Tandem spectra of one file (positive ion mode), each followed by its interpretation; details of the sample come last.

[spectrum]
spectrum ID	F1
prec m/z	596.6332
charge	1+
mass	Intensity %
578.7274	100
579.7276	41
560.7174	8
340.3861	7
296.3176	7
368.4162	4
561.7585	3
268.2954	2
Best ion formula, uncertain: C39H82NO2+. This scan alone may not settle the call. It comes off at 3595 s.

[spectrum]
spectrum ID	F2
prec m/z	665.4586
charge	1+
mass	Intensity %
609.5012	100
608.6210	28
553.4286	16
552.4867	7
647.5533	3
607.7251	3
Best ion formula, uncertain: C42H64O4P+. What was isolated is the M+2 isotope of that ion. It comes off at 3598 s.

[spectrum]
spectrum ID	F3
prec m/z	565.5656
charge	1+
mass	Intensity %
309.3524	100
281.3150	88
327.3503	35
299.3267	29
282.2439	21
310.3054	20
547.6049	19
Composition C36H73N2O2+; not identified further. This scan alone may not settle the call. Much of the strong signal is not assigned to this ion. It comes off at 3610 s.

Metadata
Source: Homo sapiens
MS platform: LTQ Orbitrap Velos
Method: lipidomics, positive mode
Time: 18 hours
Treatment: MERS-CoV delta4b mutant infection
Material: Calu-3 2B4 cells
Dataset: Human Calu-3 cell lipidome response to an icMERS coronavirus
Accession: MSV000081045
